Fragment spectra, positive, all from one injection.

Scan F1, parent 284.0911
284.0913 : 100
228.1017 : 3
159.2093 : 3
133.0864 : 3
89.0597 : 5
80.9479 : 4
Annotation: Tentative composition C16H14NO4+. Possibly formed in the source. tR 4.2 min.

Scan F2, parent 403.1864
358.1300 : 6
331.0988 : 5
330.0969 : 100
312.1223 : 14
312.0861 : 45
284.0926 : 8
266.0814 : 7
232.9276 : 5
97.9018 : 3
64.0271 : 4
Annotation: Ranked ion formulas (unconfirmed): C21H27N2O6+, score 0.23. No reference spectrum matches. tR 4.2 min.

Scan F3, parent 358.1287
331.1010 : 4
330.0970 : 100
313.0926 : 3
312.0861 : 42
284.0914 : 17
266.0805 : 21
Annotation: C19H20NO6+; most likely C19H19NO6 as [M+H]+. No structure assigned. Estimated probability 0.88. tR 4.2 min.
Possible structures for C19H19NO6 [M+H]+ (probability): 10% CCOC(=O)c1cn2c(cc1=O)-c1cc3c(cc1CC2)OCC(O)CO3; 90% other
Peaks: m/z 266.0805 C16H12NO3+ (C3H8O3 lost); m/z 284.0914 C16H14NO4+ (C3H6O2 lost); m/z 312.0861 C17H14NO5+ (C2H6O lost); m/z 330.0970 C17H16NO6+ (C2H4 lost)

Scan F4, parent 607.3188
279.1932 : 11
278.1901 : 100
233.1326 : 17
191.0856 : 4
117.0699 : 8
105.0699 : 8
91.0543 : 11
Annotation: No formula scored well. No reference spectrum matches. tR 4.3 min.

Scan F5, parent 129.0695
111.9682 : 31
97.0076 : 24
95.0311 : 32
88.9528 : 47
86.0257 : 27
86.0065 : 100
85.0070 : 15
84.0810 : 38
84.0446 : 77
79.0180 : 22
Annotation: No formula scored well. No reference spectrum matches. tR 4.4 min.

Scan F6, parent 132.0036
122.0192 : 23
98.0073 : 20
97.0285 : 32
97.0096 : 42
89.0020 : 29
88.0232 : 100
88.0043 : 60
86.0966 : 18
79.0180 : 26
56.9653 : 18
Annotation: No formula scored well. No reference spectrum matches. tR 4.6 min.

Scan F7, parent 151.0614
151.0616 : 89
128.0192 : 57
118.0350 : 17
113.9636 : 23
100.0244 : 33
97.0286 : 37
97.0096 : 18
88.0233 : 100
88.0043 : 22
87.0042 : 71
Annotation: No formula scored well. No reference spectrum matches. tR 4.6 min.

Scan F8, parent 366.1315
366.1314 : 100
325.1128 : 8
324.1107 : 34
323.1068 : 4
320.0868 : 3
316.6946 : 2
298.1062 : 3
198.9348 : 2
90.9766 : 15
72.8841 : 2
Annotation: Ion formula C19H21NNaO5+; adduct and structure open. This ion alone may not settle the call. tR 4.8 min.

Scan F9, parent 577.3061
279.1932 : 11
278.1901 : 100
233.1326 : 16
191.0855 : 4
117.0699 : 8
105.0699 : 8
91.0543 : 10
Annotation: No formula scored well. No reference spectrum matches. tR 4.9 min.

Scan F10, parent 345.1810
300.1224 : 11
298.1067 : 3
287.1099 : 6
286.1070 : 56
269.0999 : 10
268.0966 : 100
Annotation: Tentative composition C19H25N2O4+. Estimated probability 0.77. tR 4.9 min.
Possible structures for C19H21NO4 [M+NH4]+ (probability): 12% CCCOC(=O)c1cccc(N2C(=O)C3C4CCC(C4)C3C2=O)c1; 8% CC(C)OC(=O)c1cccc(N2C(=O)C3C4CCC(C4)C3C2=O)c1; 4% CC(C)OC(=O)c1cc2cc3c4c(c2oc1=O)CCCN4CCC3; 76% other
Peaks: m/z 268.0966 C16H14NO3+ (C3H11NO lost); m/z 286.1070 C16H16NO4+ (C3H9N lost); m/z 300.1224 C17H18NO4+ (C2H7N lost)

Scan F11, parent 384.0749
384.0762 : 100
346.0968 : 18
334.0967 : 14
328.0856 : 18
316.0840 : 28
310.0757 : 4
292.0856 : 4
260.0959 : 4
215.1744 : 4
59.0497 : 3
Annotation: Neutral losses: C2H2O3 to 310.0757. No formula scored well. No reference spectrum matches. tR 4.9 min.

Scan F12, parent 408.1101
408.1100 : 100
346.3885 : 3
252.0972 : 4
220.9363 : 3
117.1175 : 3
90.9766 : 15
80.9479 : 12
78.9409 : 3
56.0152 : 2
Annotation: Ion formula C18H19N5NaO3S+; adduct and structure open. This ion alone may not settle the call. tR 5.1 min.

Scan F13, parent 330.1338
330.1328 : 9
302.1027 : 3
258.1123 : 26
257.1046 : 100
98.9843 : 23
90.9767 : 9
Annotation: Tentative composition C18H20NO5+. Estimated probability 0.77. tR 5.2 min.
Peaks: m/z 257.1046 C15H15NO3+•; m/z 258.1123 C15H16NO3+ (C3H4O2 lost); m/z 330.1328 C18H20NO5+ (precursor)

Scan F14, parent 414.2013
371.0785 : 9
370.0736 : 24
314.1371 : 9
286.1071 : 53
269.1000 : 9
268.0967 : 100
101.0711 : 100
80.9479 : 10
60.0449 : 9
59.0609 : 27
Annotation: Ranked ion formulas (unconfirmed): C22H28N3O5+, score 0.43. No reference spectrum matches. tR 5.4 min.

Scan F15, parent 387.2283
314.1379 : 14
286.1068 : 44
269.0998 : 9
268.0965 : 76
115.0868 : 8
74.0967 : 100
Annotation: C22H31N2O4+; most likely C22H30N2O4 as [M+H]+. No structure assigned. Estimated probability 0.90. tR 5.4 min.
Peaks: m/z 74.0967 C4H12N+; m/z 115.0868 C5H11N2O+; m/z 286.1068 C16H16NO4+; m/z 314.1379 C18H20NO4+ (C4H11N lost)

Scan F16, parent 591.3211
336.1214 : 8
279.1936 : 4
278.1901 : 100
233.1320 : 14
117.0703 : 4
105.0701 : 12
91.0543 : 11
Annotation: Tentative composition C38H43N2O4+. A better scan would help confirm this. Estimated probability 0.69. tR 5.5 min.
Peaks: m/z 91.0543 C7H7+; m/z 105.0701 C8H9+; m/z 117.0703 C9H9+; m/z 233.1320 C18H17+; m/z 278.1901 C20H24N+

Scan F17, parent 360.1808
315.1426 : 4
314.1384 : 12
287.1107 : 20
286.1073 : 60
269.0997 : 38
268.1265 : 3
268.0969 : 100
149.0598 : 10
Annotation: Tentative composition C20H26NO5+. Much of the strong signal is not assigned to this ion. tR 5.8 min.

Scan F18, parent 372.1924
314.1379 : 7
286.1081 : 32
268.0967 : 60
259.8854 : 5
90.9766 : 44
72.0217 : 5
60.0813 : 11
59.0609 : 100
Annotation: No formula scored well. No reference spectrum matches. tR 5.9 min.

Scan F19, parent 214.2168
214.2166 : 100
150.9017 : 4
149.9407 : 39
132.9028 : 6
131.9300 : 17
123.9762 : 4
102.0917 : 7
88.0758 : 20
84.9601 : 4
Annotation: C13H28NO+; most likely C13H27NO as [M+H]+. No structure assigned. tR 6.2 min.

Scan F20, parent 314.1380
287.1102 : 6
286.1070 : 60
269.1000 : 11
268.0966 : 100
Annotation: [M+H]+ of C18H19NO4; probably Coumarin 314, CCOC(=O)c1cc2cc3c4c(c2oc1=O)CCCN4CCC3 or a near isomer. Class: Coumarins and derivatives. Estimated probability 0.84. tR 6.3 min.
Possible structures for C18H19NO4 [M+H]+ (probability): 48% Coumarin 314, CCOC(=O)c1cc2cc3c4c(c2oc1=O)CCCN4CCC3; 52% other
Peaks: m/z 268.0966 C16H14NO3+ (C2H6O lost); m/z 286.1070 C16H16NO4+ (C2H4 lost)

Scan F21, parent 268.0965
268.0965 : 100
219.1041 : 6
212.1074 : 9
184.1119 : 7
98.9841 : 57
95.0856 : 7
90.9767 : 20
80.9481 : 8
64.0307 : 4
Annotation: Tentative composition C16H14NO3+. A better scan would help confirm this. tR 6.3 min.

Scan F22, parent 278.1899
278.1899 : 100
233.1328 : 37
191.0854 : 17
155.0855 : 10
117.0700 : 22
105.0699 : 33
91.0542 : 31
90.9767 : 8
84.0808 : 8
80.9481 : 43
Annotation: Ion formula C20H24N+; adduct and structure open. Class: Dibenzocycloheptenes. Estimated probability 1.00. tR 6.4 min.
Peaks: m/z 84.0808 C5H10N+; m/z 91.0542 C7H7+; m/z 105.0699 C8H9+; m/z 117.0700 C9H9+; m/z 155.0855 C12H11+; m/z 191.0854 C15H11+ (C5H13N lost); m/z 233.1328 C18H17+ (C2H7N lost); m/z 278.1899 C20H24N+ (precursor)

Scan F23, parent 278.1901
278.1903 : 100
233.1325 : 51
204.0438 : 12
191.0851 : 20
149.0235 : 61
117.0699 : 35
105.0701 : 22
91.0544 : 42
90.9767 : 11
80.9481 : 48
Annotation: Ion formula C20H24N+; adduct and structure open. Class: Dibenzocycloheptenes. Estimated probability 1.00. tR 6.9 min.
Peaks: m/z 91.0544 C7H7+; m/z 105.0701 C8H9+; m/z 117.0699 C9H9+; m/z 191.0851 C15H11+ (C5H13N lost); m/z 233.1325 C18H17+ (C2H7N lost); m/z 278.1903 C20H24N+ (precursor)

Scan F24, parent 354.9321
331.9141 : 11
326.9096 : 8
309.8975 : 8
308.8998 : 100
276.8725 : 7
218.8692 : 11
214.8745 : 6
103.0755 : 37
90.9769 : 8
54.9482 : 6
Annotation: Likely inorganic or metal-containing ion. Estimated probability 0.80. tR 7.3 min.

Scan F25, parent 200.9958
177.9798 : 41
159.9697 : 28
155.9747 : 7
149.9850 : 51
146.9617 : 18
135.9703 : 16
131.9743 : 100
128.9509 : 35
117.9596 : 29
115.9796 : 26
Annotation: Likely inorganic or metal-containing ion. Estimated probability 0.80. tR 7.5 min.

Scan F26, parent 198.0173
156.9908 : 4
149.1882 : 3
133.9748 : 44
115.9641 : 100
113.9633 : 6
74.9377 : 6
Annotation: Likely inorganic or metal-containing ion. Estimated probability 0.80. tR 7.7 min.

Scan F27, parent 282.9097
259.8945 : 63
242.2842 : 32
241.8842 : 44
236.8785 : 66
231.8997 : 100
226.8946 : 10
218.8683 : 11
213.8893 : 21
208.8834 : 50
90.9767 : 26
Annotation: Likely inorganic or metal-containing ion. Estimated probability 0.80. tR 8.0 min.

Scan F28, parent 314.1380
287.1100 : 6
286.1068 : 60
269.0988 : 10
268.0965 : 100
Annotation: [M+H]+ of C18H19NO4; probably Coumarin 314, CCOC(=O)c1cc2cc3c4c(c2oc1=O)CCCN4CCC3 or a near isomer. Class: Coumarins and derivatives. Estimated probability 0.84. tR 8.4 min.
Possible structures for C18H19NO4 [M+H]+ (probability): 47% Coumarin 314, CCOC(=O)c1cc2cc3c4c(c2oc1=O)CCCN4CCC3; 53% other
Peaks: m/z 268.0965 C16H14NO3+ (C2H6O lost); m/z 286.1068 C16H16NO4+ (C2H4 lost)

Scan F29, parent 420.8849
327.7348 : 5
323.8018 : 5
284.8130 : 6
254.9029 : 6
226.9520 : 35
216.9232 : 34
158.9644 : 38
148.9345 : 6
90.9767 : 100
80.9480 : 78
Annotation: Likely inorganic or metal-containing ion. Estimated probability 0.80. tR 8.5 min.

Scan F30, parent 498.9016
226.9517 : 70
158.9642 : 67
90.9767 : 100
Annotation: Likely salt cluster ion: C7H3O10F6Na6+. Estimated probability 0.96. tR 8.5 min.
